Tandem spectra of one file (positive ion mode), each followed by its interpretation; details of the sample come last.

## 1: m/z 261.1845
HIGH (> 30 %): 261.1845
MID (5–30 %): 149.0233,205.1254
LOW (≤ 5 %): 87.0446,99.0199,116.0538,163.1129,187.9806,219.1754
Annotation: Best ion formula, uncertain: C17H25O2+. A better scan would help confirm this. Eluted at 0.3 min.

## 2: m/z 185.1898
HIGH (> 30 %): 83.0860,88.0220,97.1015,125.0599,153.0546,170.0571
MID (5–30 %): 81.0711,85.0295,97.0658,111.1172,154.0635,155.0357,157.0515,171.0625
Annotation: Ion C12H25O+, likely [M+H]+ of C12H24O; structure open. Much of the strong signal is not assigned to this ion. Eluted at 0.5 min.

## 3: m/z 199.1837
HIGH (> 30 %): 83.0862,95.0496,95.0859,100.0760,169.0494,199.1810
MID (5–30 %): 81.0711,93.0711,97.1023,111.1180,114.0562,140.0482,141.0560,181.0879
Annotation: Unknown. Eluted at 0.5 min.

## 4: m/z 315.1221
HIGH (> 30 %): 149.0596 [C9H9O2+]
MID (5–30 %): 105.0338 [C7H5O+],150.0630
Annotation: [M+H]+ of C18H18O5; probably Diethylene glycol dibenzoate, O=C(OCCOCCOC(=O)c1ccccc1)c1ccccc1 or a near isomer. (p = 0.89). Eluted at 0.5 min.
Chance of each structure for C18H18O5 [M+H]+: Diethylene glycol dibenzoate, O=C(OCCOCCOC(=O)c1ccccc1)c1ccccc1: 0.42; none of these: 0.58

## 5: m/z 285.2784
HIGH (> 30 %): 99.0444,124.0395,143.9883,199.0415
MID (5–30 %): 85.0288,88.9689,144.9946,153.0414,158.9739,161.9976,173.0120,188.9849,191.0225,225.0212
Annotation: By mass alone: 85.0288 C4H5O2+. Eluted at 0.5 min.

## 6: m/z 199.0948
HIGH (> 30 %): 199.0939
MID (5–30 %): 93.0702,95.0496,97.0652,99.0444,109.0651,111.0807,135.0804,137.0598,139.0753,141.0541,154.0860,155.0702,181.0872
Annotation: By mass alone: 111.0807 C7H11O+, 109.0651 C7H9O+. Eluted at 0.5 min.

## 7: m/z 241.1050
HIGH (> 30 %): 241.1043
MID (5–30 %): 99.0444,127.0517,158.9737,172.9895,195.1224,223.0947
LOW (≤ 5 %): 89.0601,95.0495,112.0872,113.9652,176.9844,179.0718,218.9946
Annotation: Neutral losses: H2O to 223.0947. By mass alone: 99.0444 C5H7O2+, 89.0601 C4H9O2+. Possible markers: 89.0601 (polyethylene glycol unit). Eluted at 0.5 min.

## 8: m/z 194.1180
HIGH (> 30 %): 87.0445 [C4H7O2+],89.0602,108.0810 [C7H10N+],191.0225,194.1173 [C11H16NO2+ (precursor)]
MID (5–30 %): 99.0444 [C5H7O2+],107.0495 [C7H7O+],110.0603 [C6H8NO+],133.0859,135.0440 [C8H7O2+],135.0804,147.0326,173.0119,188.9246
Annotation: Composition C11H16NO2+; not identified further. A better scan would help confirm this. (p = 0.94). Eluted at 0.5 min.

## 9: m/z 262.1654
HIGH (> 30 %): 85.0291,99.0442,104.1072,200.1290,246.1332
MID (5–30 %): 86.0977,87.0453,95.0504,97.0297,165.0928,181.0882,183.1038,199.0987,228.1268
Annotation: Best ion formula, uncertain: C12H24NO5+. Eluted at 0.5 min.

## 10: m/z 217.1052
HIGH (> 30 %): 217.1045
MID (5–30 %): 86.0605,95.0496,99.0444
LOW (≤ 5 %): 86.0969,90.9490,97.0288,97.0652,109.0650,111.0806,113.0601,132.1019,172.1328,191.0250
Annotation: Best ion formula, uncertain: C9H14N4NaO+. A better scan would help confirm this. Eluted at 0.5 min.

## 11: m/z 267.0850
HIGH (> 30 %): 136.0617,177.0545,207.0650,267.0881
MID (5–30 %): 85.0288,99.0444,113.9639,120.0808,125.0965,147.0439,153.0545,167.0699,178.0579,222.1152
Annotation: Neutral losses: C2H4O2 to 207.0650. By mass alone: 120.0808 C8H10N+, 99.0444 C5H7O2+, 85.0288 C4H5O2+. Possible markers: 120.0808 (phenylalanine immonium). Eluted at 0.6 min.

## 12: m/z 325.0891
HIGH (> 30 %): 192.0766,325.0890 [C13H18NaO8+ (precursor)]
MID (5–30 %): 85.0289 [C4H5O2+],104.1072,176.0818,184.0732 [C9H12O4+•],193.0802,194.0920
LOW (≤ 5 %): 97.0297,99.0445 [C5H7O2+],123.0441 [C7H7O2+],145.0511,150.0660,194.0556
Annotation: Best ion formula, uncertain: C13H18NaO8+. (p = 0.85). Eluted at 0.6 min.

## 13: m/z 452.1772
HIGH (> 30 %): 85.0289 [C4H5O2+],97.0287 [C5H5O2+],109.0286 [C6H5O2+],115.0391 [C5H7O3+],123.0442 [C7H7O2+],133.0494 [C5H9O4+],139.0388 [C7H7O3+],141.0544 [C7H9O3+],271.1185 [C13H19O6+],272.1219
MID (5–30 %): 87.0446 [C4H7O2+],145.0494 [C6H9O4+],165.0544 [C9H9O3+],291.0859 [C15H15O6+]
Annotation: Tentatively COc1cc(OC2OC(COC3OCC(O)(CO)C3O)C(O)C(O)C2O)ccc1O or a related isomer (C18H26O12, [M+NH4]+). (p = 0.51). Eluted at 0.6 min.

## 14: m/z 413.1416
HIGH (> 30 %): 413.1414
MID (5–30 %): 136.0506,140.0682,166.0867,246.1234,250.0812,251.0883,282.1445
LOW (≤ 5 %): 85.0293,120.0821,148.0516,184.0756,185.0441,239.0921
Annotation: Neutral losses: C6H10O5 to 251.0883. By mass alone: 85.0293 C4H5O2+. Eluted at 0.6 min.

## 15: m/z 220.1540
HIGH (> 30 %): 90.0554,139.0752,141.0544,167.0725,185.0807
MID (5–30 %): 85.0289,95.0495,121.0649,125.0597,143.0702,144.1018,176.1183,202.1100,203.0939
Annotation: Best ion formula, uncertain: C10H22NO4+. A better scan would help confirm this. Eluted at 0.6 min.

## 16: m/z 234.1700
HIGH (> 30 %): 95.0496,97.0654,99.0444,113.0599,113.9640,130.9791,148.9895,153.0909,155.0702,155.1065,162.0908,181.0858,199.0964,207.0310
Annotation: Ion C11H24NO4+, likely [M+NH4]+ of C11H20O4; structure open. Much of the strong signal is not assigned to this ion. Eluted at 0.6 min.

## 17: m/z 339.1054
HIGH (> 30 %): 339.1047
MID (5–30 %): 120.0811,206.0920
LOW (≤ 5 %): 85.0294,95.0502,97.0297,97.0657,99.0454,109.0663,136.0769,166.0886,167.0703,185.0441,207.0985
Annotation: By mass alone: 120.0811 C8H10N+. Possible markers: 120.0811 (phenylalanine immonium). Eluted at 0.6 min.

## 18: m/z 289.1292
HIGH (> 30 %): 123.0442 [C7H7O2+],139.0389 [C7H7O3+],230.0809 [C13H12NO3+],289.1287 [C14H17N4O3+ (precursor)]
MID (5–30 %): 86.0971 [C5H12N+],127.0403,135.0440 [C8H7O2+],147.0457,151.0386 [C8H7O3+],165.0544 [C9H9O3+],176.1182 [C10H14N3+],212.0707 [C13H10NO2+],231.0844,271.1232
Annotation: Ion C14H17N4O3+, likely [M+H]+ of C14H16N4O3; structure open. (p = 0.76). Eluted at 0.6 min.

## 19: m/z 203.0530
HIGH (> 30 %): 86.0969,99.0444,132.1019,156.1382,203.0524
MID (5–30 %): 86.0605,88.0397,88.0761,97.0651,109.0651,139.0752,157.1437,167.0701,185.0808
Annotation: Best ion formula, uncertain: C7H8N4NaO2+. Another ion of the same compound would help confirm this. Much of the strong signal is not assigned to this ion. Eluted at 0.6 min.

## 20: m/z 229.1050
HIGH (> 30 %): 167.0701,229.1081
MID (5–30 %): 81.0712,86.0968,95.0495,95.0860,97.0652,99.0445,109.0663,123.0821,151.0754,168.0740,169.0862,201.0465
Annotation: By mass alone: 86.0968 C5H12N+. Eluted at 0.6 min.

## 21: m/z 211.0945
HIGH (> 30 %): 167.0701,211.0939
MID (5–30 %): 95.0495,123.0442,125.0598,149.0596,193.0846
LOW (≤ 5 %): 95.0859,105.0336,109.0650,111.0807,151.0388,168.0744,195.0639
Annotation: Best ion formula, uncertain: C9H16NaO4+. A better scan would help confirm this. Eluted at 0.6 min.

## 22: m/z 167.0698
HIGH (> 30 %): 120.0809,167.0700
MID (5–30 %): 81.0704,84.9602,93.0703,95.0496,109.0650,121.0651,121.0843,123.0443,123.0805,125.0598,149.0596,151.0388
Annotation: By mass alone: 125.0598 C7H9O2+, 123.0443 C7H7O2+, 121.0651 C8H9O+, 109.0650 C7H9O+, 95.0496 C6H7O+, 93.0703 C7H9+, 81.0704 C6H9+. Eluted at 0.6 min.

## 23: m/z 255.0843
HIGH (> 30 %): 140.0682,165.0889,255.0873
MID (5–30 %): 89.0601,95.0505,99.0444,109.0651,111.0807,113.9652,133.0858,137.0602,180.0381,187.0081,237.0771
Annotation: By mass alone: 111.0807 C7H11O+, 109.0651 C7H9O+, 99.0444 C5H7O2+, 89.0601 C4H9O2+. Possible markers: 89.0601 (polyethylene glycol unit). Eluted at 0.7 min.

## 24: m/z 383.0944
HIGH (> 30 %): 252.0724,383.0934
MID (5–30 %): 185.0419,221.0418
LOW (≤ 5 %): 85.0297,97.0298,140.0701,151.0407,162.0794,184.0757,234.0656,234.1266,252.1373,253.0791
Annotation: Best ion formula, uncertain: C15H20NaO10+. Eluted at 0.7 min.

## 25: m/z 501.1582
HIGH (> 30 %): 501.1573 [C20H30NaO13+ (precursor)]
MID (5–30 %): 317.0837 [C11H18NaO9+]
LOW (≤ 5 %): 137.0597 [C8H9O2+],140.0680,206.0543 [C9H11NaO4+•],207.0649 [C11H11O4+],318.0868,369.1140 [C15H22NaO9+]
Annotation: Tentatively COc1cc(OC)c(OC2OC(COC3OCC(O)(CO)C3O)C(O)C(O)C2O)c(OC)c1 or a related isomer (C20H30O13, [M+Na]+). (p = 0.51). Eluted at 0.7 min.

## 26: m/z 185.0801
HIGH (> 30 %): 81.0704 [C6H9+],95.0859 [C7H11+],97.0651 [C6H9O+],98.0604,99.0808 [C6H11O+],102.0917,109.0650 [C7H9O+],121.0649 [C8H9O+],123.0805,125.0598 [C7H9O2+],127.0753 [C7H11O2+],139.0753 [C8H11O2+],141.0909 [C8H13O2+],185.0795 [C9H13O4+ (precursor)]
Annotation: Ion C9H13O4+, likely [M+H]+ of C9H12O4; structure open. (p = 0.80). Eluted at 0.7 min.
Chance of each structure for C9H12O4 [M+H]+: Vanylglycol, COc1cc(C(O)CO)ccc1O: 0.16; none of these: 0.84

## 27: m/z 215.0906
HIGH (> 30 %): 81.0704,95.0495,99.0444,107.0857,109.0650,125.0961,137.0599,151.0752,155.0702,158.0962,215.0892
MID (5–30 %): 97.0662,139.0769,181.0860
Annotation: Neutral losses: C2H4O2 to 155.0702, CH2O2 + H2O to 151.0752. By mass alone: 109.0650 C7H9O+, 107.0857 C8H11+, 99.0444 C5H7O2+, 95.0495 C6H7O+, 81.0704 C6H9+. Eluted at 0.7 min.

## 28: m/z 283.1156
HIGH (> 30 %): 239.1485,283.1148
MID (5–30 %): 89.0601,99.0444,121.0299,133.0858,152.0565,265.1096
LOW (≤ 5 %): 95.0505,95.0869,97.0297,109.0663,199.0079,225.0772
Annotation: By mass alone: 99.0444 C5H7O2+, 89.0601 C4H9O2+. Possible markers: 89.0601 (polyethylene glycol unit). Eluted at 0.7 min.

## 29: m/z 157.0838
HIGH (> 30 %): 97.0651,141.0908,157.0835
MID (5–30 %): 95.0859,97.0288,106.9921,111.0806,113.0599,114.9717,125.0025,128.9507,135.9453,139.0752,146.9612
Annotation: Best ion formula, uncertain: C6H14NaO3+. This spectrum alone may not be enough to confirm it. Eluted at 0.7 min.

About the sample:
Listed for the study as a whole: Homo sapiens, environmental samples
Acquired on: Orbitrap (Q-Exactive)
Study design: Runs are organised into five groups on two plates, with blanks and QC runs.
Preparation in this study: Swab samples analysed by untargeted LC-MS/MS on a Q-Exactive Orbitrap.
Material: swab
